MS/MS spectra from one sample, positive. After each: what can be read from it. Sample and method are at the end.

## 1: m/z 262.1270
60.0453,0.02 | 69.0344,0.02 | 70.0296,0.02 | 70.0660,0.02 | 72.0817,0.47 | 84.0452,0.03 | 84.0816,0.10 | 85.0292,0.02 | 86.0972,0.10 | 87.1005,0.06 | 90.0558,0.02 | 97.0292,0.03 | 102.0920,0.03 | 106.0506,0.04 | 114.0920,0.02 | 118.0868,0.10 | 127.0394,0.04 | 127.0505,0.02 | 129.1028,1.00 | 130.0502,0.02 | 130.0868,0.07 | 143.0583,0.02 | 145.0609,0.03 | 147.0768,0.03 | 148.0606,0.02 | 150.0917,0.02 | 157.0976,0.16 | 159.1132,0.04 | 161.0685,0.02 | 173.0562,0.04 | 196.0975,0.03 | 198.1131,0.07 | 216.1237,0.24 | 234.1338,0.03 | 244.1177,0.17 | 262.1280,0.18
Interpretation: Neutral losses: H2O to 244.1177. Small ions: 157.0976 C7H13N2O2+, 129.1028 C6H13N2O+, 118.0868 C5H12NO2+, 86.0972 C5H12N+, 84.0816 C5H10N+, 72.0817 C4H10N+. It comes off at 0.8 min.

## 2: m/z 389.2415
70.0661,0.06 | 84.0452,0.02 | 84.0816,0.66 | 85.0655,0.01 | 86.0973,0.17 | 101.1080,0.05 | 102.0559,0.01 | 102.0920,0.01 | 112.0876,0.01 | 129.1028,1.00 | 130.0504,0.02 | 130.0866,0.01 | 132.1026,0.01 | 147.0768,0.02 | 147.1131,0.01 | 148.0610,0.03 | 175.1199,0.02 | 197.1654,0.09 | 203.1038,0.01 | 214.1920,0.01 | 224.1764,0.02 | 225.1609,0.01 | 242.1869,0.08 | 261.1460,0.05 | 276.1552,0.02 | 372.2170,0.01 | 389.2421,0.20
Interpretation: [M+H]+ of C17H32N4O6; a weak lead is Lys-Ile-Glu, CCC(C)C(NC(=O)C(N)CCCCN)C(=O)NC(CCC(=O)O)C(=O)O or something close to it. Likely class: Polypeptides. Confidence 0.51. It comes off at 0.8 min.
Chance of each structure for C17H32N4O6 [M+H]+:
- Lys-Ile-Glu, CCC(C)C(NC(=O)C(N)CCCCN)C(=O)NC(CCC(=O)O)C(=O)O: 0.30
- Lys-Leu-Glu, CC(C)CC(NC(=O)C(N)CCCCN)C(=O)NC(CCC(=O)O)C(=O)O: 0.11
- something else: 0.59
Peaks:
- m/z 70.0661 C4H8N+
- m/z 84.0816 C5H10N+
- m/z 86.0973 C5H12N+
- m/z 101.1080 C5H13N2+
- m/z 129.1028 C6H13N2O+
- m/z 197.1654 C11H21N2O+
- m/z 242.1869 C12H24N3O2+
- m/z 261.1460 C11H21N2O5+
- m/z 389.2421 C17H33N4O6+ precursor

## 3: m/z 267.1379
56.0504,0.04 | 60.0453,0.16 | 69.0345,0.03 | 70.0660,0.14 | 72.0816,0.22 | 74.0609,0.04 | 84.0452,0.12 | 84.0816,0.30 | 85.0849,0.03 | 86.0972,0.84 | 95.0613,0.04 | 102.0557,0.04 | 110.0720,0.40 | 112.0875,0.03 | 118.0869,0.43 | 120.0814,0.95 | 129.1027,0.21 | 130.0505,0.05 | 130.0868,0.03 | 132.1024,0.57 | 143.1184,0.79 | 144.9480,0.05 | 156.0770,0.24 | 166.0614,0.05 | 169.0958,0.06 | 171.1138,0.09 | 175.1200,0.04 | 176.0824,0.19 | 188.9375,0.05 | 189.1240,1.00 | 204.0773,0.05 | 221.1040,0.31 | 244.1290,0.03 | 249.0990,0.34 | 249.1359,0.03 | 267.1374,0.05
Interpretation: Tentative composition C10H23N2O4S+. This ion alone may not settle the call. Confidence 0.55. It comes off at 0.8 min.
Peaks:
- m/z 60.0453 C2H6NO+
- m/z 70.0660 C4H8N+
- m/z 72.0816 C4H10N+
- m/z 74.0609 C3H8NO+
- m/z 84.0452 C4H6NO+
- m/z 84.0816 C5H10N+
- m/z 86.0972 C5H12N+
- m/z 102.0557 C4H8NO2+
- m/z 118.0869 C5H12NO2+
- m/z 120.0814 C8H10N+
- m/z 129.1027 C6H13N2O+
- m/z 130.0505 C5H8NO3+
- m/z 132.1024 C6H14NO2+
- m/z 143.1184 C7H15N2O+
- m/z 171.1138 C8H15N2O2+
- m/z 189.1240 C8H17N2O3+
- m/z 267.1374 C10H23N2O4S+ precursor

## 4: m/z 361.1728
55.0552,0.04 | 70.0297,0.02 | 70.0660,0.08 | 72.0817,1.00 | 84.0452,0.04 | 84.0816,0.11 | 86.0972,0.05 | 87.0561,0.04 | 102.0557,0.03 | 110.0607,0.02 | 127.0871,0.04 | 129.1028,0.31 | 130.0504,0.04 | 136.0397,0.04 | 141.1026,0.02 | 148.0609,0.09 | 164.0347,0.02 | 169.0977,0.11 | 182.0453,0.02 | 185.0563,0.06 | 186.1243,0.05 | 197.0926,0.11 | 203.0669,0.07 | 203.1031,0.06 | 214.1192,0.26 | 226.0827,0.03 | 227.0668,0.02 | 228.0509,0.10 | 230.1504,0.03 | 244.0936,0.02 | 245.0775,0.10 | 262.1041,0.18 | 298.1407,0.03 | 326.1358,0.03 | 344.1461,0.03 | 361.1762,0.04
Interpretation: [M+H]+ of C14H24N4O7; a weak lead is Val-Asn-Glu, CC(C)C(N)C(=O)NC(CC(N)=O)C(=O)NC(CCC(=O)O)C(=O)O or something close to it. Confidence 0.61. It comes off at 0.8 min.
Chance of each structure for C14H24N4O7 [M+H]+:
- Val-Asn-Glu, CC(C)C(N)C(=O)NC(CC(N)=O)C(=O)NC(CCC(=O)O)C(=O)O: 0.61
- something else: 0.39
Peaks:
- m/z 55.0552 C4H7+
- m/z 70.0660 C4H8N+
- m/z 72.0817 C4H10N+
- m/z 84.0816 C5H10N+
- m/z 86.0972 C5H12N+
- m/z 87.0561 C3H7N2O+
- m/z 127.0871 C6H11N2O+
- m/z 129.1028 C6H13N2O+
- m/z 136.0397 C7H6NO2+
- m/z 148.0609 C5H10NO4+
- m/z 169.0977 C8H13N2O2+
- m/z 185.0563 C7H9N2O4+
- m/z 186.1243 C8H16N3O2+
- m/z 197.0926 C9H13N2O3+
- m/z 203.0669 C7H11N2O5+
- m/z 203.1031 C8H15N2O4+
- m/z 214.1192 C9H16N3O3+
- m/z 228.0509 C9H10NO6+
- m/z 245.0775 C9H13N2O6+
- m/z 262.1041 C9H16N3O6+
- m/z 361.1762 C14H25N4O7+ precursor

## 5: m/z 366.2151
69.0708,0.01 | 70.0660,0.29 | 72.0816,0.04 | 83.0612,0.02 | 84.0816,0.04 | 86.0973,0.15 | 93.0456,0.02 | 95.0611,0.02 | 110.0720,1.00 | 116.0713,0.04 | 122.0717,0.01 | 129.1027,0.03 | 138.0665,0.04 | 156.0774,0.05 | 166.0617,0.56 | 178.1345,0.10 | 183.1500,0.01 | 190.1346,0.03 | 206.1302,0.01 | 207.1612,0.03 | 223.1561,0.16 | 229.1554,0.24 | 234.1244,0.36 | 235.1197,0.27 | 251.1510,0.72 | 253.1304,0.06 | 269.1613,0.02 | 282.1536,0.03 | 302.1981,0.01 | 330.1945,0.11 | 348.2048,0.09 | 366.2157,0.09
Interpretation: [M+H]+ of C17H27N5O4; a weak lead is CC(C)CC(N)C(=O)NC(Cc1cnc[nH]1)C(=O)N1CCCC1C(=O)O or something close to it. Confidence 0.53. It comes off at 0.9 min.
Chance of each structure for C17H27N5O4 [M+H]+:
- CC(C)CC(N)C(=O)NC(Cc1cnc[nH]1)C(=O)N1CCCC1C(=O)O: 0.39
- CCC(C)C(N)C(=O)NC(Cc1cnc[nH]1)C(=O)N1CCCC1C(=O)O: 0.17
- something else: 0.44
Peaks:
- m/z 70.0660 C4H8N+
- m/z 84.0816 C5H10N+
- m/z 86.0973 C5H12N+
- m/z 110.0720 C5H8N3+
- m/z 116.0713 C5H10NO2+
- m/z 156.0774 C6H10N3O2+
- m/z 166.0617 C7H8N3O2+
- m/z 178.1345 C10H16N3+
- m/z 223.1561 C11H19N4O+
- m/z 229.1554 C11H21N2O3+
- m/z 234.1244 C12H16N3O2+
- m/z 235.1197 C11H15N4O2+
- m/z 251.1510 C12H19N4O2+
- m/z 253.1304 C11H17N4O3+
- m/z 330.1945 C17H24N5O2+
- m/z 348.2048 C17H26N5O3+
- m/z 366.2157 C17H28N5O4+ precursor

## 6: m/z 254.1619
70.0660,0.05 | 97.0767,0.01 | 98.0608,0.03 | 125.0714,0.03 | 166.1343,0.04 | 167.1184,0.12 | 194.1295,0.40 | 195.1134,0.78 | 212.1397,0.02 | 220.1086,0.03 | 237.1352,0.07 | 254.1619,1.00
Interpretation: [M+H]+ of C11H19N5O2; a weak lead is Verpacamide A, NC(N)=NCCCC1NC(=O)C2CCCN2C1=O or something close to it. Likely class: Carboxylic acids and derivatives. Confidence 0.60. It comes off at 0.9 min.
Chance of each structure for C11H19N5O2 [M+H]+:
- Verpacamide A, NC(N)=NCCCC1NC(=O)C2CCCN2C1=O: 0.60
- something else: 0.40
Peaks:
- m/z 70.0660 C4H8N+
- m/z 125.0714 C6H9N2O+
- m/z 166.1343 C9H16N3+
- m/z 167.1184 C9H15N2O+
- m/z 194.1295 C10H16N3O+
- m/z 195.1134 C10H15N2O2+
- m/z 237.1352 C11H17N4O2+
- m/z 254.1619 C11H20N5O2+ precursor

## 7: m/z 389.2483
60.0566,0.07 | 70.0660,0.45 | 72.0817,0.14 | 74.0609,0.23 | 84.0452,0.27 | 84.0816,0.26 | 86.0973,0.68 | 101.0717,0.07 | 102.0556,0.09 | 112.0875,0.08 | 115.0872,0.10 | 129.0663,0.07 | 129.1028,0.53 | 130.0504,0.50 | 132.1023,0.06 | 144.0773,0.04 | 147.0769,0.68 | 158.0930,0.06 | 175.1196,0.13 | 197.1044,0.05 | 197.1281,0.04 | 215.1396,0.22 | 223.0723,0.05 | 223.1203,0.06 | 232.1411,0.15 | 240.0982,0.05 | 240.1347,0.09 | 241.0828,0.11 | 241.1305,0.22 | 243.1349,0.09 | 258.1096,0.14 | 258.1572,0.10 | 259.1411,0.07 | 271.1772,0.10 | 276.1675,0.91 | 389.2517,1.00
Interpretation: Tentative formulas, best first: C19H37N2O4S+, score 0.42. Small ions: 158.0930 C6H12N3O2+, 147.0769 C5H11N2O3+, 132.1023 C6H14NO2+, 130.0504 C5H8NO3+, 129.1028 C6H13N2O+, 129.0663 C5H9N2O2+, 115.0872 C5H11N2O+, 112.0875 C5H10N3+, 102.0556 C4H8NO2+, 101.0717 C4H9N2O+, 86.0973 C5H12N+, 84.0816 C5H10N+, 84.0452 C4H6NO+, 74.0609 C3H8NO+, 72.0817 C4H10N+, 70.0660 C4H8N+. Commonly read as 86.0973 (leucine or isoleucine immonium), 84.0816 (lysine or pipecolate immonium), 84.0452 (glutamate or glutamine fragment), though other structures fit. It comes off at 0.9 min.

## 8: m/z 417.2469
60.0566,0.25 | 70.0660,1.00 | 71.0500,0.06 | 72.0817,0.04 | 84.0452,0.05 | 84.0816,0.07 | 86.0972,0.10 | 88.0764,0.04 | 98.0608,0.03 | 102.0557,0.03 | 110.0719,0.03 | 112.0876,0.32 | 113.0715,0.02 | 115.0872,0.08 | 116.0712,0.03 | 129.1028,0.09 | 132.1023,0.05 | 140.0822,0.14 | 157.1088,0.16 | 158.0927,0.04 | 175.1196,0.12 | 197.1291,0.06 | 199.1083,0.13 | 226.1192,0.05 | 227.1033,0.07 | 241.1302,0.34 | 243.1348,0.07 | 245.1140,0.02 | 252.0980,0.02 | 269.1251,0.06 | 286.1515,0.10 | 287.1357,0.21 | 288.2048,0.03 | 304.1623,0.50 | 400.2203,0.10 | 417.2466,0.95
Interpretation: [M+H]+ of C17H32N6O6; a weak lead is Arg-Glu-Ile, CCC(C)C(NC(=O)C(CCC(=O)O)NC(=O)C(N)CCCN=C(N)N)C(=O)O or something close to it. Likely class: Polypeptides. Confidence 0.52. It comes off at 0.9 min.
Chance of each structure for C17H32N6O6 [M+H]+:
- Arg-Glu-Ile, CCC(C)C(NC(=O)C(CCC(=O)O)NC(=O)C(N)CCCN=C(N)N)C(=O)O: 0.18
- Arg-Glu-Leu, CC(C)CC(NC(=O)C(CCC(=O)O)NC(=O)C(N)CCCN=C(N)N)C(=O)O: 0.11
- something else: 0.71
Peaks:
- m/z 70.0660 C4H8N+
- m/z 71.0500 C4H7O+
- m/z 72.0817 C4H10N+
- m/z 84.0452 C4H6NO+
- m/z 84.0816 C5H10N+
- m/z 86.0972 C5H12N+
- m/z 112.0876 C5H10N3+
- m/z 115.0872 C5H11N2O+
- m/z 129.1028 C6H13N2O+
- m/z 132.1023 C6H14NO2+
- m/z 140.0822 C6H10N3O+
- m/z 157.1088 C6H13N4O+
- m/z 175.1196 C6H15N4O2+
- m/z 197.1291 C10H17N2O2+
- m/z 199.1083 C9H15N2O3+
- m/z 226.1192 C10H16N3O3+
- m/z 227.1033 C10H15N2O4+
- m/z 241.1302 C10H17N4O3+
- m/z 269.1251 C11H17N4O4+
- m/z 286.1515 C11H20N5O4+
- m/z 287.1357 C11H19N4O5+
- m/z 304.1623 C11H22N5O5+
- m/z 400.2203 C17H30N5O6+
- m/z 417.2466 C17H33N6O6+ precursor

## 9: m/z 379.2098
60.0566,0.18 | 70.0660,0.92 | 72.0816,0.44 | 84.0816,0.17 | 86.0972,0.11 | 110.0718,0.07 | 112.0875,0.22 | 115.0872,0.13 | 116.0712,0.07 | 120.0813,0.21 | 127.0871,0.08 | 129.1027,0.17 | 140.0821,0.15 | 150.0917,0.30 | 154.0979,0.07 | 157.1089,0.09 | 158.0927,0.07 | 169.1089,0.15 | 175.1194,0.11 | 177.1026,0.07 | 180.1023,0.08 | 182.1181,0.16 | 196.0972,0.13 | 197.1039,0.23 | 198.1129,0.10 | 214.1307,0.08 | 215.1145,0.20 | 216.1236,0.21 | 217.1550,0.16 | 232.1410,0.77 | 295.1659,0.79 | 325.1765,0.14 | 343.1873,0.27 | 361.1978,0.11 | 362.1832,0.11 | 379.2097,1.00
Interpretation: [M+H]+ of C17H26N6O4; probably Arg-Gly-Phe, NC(N)=NCCCC(N)C(=O)NCC(=O)NC(Cc1ccccc1)C(=O)O or a near isomer. Likely class: Polypeptides. Confidence 0.72. It comes off at 0.9 min.
Chance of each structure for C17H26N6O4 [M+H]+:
- Arg-Gly-Phe, NC(N)=NCCCC(N)C(=O)NCC(=O)NC(Cc1ccccc1)C(=O)O: 0.72
- something else: 0.28
Peaks:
- m/z 70.0660 C4H8N+
- m/z 72.0816 C4H10N+
- m/z 84.0816 C5H10N+
- m/z 86.0972 C5H12N+
- m/z 110.0718 C5H8N3+
- m/z 112.0875 C5H10N3+
- m/z 115.0872 C5H11N2O+
- m/z 116.0712 C5H10NO2+
- m/z 120.0813 C8H10N+
- m/z 127.0871 C6H11N2O+
- m/z 129.1027 C6H13N2O+
- m/z 140.0821 C6H10N3O+
- m/z 150.0917 C9H12NO+
- m/z 154.0979 C7H12N3O+
- m/z 157.1089 C6H13N4O+
- m/z 158.0927 C6H12N3O2+
- m/z 169.1089 C7H13N4O+
- m/z 175.1194 C6H15N4O2+
- m/z 177.1026 C10H13N2O+
- m/z 180.1023 C10H14NO2+
- m/z 182.1181 C10H16NO2+
- m/z 196.0972 C10H14NO3+
- m/z 197.1039 C8H13N4O2+
- m/z 198.1129 C10H16NO3+
- m/z 214.1307 C8H16N5O2+
- m/z 215.1145 C8H15N4O3+
- m/z 216.1236 C10H18NO4+
- m/z 217.1550 C10H21N2O3+
- m/z 232.1410 C8H18N5O3+
- m/z 295.1659 C15H23N2O4+
- m/z 325.1765 C14H23N5O4+•
- m/z 362.1832 C17H24N5O4+
- m/z 379.2097 C17H27N6O4+ precursor

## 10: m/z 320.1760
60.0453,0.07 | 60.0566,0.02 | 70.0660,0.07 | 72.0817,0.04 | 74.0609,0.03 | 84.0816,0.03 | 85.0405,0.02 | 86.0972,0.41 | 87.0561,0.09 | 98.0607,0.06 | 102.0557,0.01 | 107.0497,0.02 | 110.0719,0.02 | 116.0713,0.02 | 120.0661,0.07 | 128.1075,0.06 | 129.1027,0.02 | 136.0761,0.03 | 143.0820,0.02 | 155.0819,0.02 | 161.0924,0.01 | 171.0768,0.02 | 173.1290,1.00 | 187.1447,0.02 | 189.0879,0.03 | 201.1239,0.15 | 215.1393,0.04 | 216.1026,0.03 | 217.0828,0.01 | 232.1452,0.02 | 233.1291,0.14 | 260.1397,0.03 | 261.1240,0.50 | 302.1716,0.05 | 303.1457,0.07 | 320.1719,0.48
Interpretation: Small ions: 173.1290 C8H17N2O2+, 128.1075 C7H14NO+, 120.0661 C4H10NO3+, 98.0607 C5H8NO+, 87.0561 C3H7N2O+, 86.0972 C5H12N+, 70.0660 C4H8N+. Commonly read as 86.0972 (leucine or isoleucine immonium), though other structures fit. It comes off at 0.9 min.

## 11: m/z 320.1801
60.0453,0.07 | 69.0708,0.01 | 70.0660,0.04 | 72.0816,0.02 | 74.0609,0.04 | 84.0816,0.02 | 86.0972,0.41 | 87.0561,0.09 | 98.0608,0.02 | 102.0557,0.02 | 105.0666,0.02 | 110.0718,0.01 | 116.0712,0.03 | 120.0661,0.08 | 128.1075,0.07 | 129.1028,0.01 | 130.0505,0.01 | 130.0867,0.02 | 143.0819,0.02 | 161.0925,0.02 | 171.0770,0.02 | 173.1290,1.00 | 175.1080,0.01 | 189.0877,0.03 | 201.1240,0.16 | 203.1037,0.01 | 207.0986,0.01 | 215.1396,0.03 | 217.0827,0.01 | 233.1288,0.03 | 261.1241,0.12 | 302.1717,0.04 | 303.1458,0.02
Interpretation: Small ions: 128.1075 C7H14NO+, 120.0661 C4H10NO3+, 87.0561 C3H7N2O+, 86.0972 C5H12N+. Commonly read as 86.0972 (leucine or isoleucine immonium), though other structures fit. It comes off at 1.0 min.

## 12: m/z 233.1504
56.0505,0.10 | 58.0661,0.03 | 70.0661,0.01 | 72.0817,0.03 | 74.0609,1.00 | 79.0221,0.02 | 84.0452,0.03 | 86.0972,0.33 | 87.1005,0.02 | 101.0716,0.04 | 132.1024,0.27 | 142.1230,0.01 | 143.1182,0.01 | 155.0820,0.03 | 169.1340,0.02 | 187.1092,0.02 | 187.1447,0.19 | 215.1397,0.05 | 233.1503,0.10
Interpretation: Ion C10H21N2O4+, likely [M+H]+ of C10H20N2O4; structure open. Likely class: Carboxylic acids and derivatives. Confidence 0.99. It comes off at 1.0 min.
Chance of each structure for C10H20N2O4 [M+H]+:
- Threonylleucine, CC(C)CC(NC(=O)C(N)C(C)O)C(=O)O: 0.30
- Thr-Ile, CCC(C)C(NC(=O)C(N)C(C)O)C(=O)O: 0.10
- something else: 0.60
Peaks:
- m/z 56.0505 C3H6N+
- m/z 74.0609 C3H8NO+
- m/z 86.0972 C5H12N+
- m/z 101.0716 C4H9N2O+
- m/z 132.1024 C6H14NO2+
- m/z 187.1447 C9H19N2O2+
- m/z 215.1397 C10H19N2O3+
- m/z 233.1503 C10H21N2O4+ precursor

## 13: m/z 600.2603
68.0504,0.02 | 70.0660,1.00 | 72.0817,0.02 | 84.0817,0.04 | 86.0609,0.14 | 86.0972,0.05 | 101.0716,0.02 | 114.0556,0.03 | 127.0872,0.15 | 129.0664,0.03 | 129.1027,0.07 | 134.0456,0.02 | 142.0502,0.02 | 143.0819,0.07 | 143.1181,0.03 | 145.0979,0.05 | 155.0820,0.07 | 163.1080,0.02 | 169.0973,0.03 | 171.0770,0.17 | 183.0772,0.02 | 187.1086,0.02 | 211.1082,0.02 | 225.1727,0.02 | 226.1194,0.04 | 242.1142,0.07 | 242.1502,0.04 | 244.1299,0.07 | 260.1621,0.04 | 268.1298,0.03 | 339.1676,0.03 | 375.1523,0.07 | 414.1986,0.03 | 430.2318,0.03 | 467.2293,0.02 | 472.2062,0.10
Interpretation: Small ions: 171.0770 C7H11N2O3+, 155.0820 C7H11N2O2+, 143.0819 C6H11N2O2+, 129.1027 C6H13N2O+, 127.0872 C6H11N2O+, 86.0609 C4H8NO+, 70.0660 C4H8N+. Commonly read as 70.0660 (proline immonium), though other structures fit. It comes off at 1.0 min.

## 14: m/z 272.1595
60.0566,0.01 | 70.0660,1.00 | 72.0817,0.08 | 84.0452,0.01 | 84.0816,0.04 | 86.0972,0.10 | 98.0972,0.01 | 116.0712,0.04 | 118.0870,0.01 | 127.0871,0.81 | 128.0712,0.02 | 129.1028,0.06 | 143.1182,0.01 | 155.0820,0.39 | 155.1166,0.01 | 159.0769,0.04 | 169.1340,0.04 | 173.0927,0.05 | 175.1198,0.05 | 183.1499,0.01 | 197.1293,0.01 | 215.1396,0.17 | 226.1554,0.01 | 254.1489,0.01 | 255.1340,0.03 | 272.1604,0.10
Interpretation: Small ions: 155.0820 C7H11N2O2+, 129.1028 C6H13N2O+, 127.0871 C6H11N2O+, 86.0972 C5H12N+, 72.0817 C4H10N+, 70.0660 C4H8N+. Commonly read as 70.0660 (proline immonium), though other structures fit. It comes off at 1.0 min.

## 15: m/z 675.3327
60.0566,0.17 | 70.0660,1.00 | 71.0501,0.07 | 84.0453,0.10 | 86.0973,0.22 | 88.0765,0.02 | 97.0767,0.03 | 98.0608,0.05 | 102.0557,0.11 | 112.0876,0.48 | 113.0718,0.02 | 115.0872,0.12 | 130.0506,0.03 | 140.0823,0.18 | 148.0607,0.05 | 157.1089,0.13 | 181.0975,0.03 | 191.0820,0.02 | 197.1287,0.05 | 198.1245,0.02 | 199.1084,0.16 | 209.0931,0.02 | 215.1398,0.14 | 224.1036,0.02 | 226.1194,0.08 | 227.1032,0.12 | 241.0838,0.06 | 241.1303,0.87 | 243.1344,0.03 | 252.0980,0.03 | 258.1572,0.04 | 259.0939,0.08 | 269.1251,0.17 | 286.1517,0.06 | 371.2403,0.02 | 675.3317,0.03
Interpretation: [M+H]+ of C27H46N8O12; a weak lead is CC(C)CC(NC(=O)C(CCC(=O)O)NC(=O)C(N)CCCN=C(N)N)C(=O)NC(CCC(=O)O)C(=O)NC(CCC(=O)O)C(=O)O or something close to it. Likely class: Polypeptides. Confidence 0.50. It comes off at 1.1 min.
Peaks:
- m/z 70.0660 C4H8N+
- m/z 71.0501 C4H7O+
- m/z 84.0453 C4H6NO+
- m/z 86.0973 C5H12N+
- m/z 98.0608 C5H8NO+
- m/z 102.0557 C4H8NO2+
- m/z 112.0876 C5H10N3+
- m/z 115.0872 C5H11N2O+
- m/z 140.0823 C6H10N3O+
- m/z 148.0607 C5H10NO4+
- m/z 157.1089 C6H13N4O+
- m/z 197.1287 C10H17N2O2+
- m/z 199.1084 C9H15N2O3+
- m/z 215.1398 C10H19N2O3+
- m/z 226.1194 C10H16N3O3+
- m/z 227.1032 C10H15N2O4+
- m/z 241.1303 C10H17N4O3+
- m/z 675.3317 C27H47N8O12+ precursor

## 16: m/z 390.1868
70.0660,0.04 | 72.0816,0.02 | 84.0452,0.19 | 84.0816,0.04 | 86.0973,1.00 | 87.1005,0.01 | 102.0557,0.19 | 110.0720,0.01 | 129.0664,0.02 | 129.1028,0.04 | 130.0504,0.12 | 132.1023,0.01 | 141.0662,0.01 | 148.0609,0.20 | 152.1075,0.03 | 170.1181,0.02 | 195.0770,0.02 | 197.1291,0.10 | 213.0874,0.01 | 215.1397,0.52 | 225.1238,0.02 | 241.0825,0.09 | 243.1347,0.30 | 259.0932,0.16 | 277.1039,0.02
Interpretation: [M+H]+ of C16H27N3O8; a weak lead is Leu-Glu-Glu, CC(C)CC(N)C(=O)NC(CCC(=O)O)C(=O)NC(CCC(=O)O)C(=O)O or something close to it. Likely class: Polypeptides. Confidence 0.52. It comes off at 1.1 min.
Chance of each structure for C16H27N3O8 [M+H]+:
- Leu-Glu-Glu, CC(C)CC(N)C(=O)NC(CCC(=O)O)C(=O)NC(CCC(=O)O)C(=O)O: 0.40
- Ile-Glu-Glu, CCC(C)C(N)C(=O)NC(CCC(=O)O)C(=O)NC(CCC(=O)O)C(=O)O: 0.06
- something else: 0.54
Peaks:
- m/z 70.0660 C4H8N+
- m/z 84.0452 C4H6NO+
- m/z 86.0973 C5H12N+
- m/z 102.0557 C4H8NO2+
- m/z 129.1028 C6H13N2O+
- m/z 130.0504 C5H8NO3+
- m/z 148.0609 C5H10NO4+
- m/z 197.1291 C10H17N2O2+
- m/z 215.1397 C10H19N2O3+
- m/z 241.0825 C10H13N2O5+
- m/z 243.1347 C11H19N2O4+
- m/z 259.0932 C10H15N2O6+

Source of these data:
Species: Akkermansia muciniphila
Instrument: Q Exactive
This injection: time: 6 h; method: C18 reverse phase, positive ESI, Q Exactive; extract: methanol-water 1:1; strain: ATCC BAA-835; treatment: no chemical mixture (control)
Study: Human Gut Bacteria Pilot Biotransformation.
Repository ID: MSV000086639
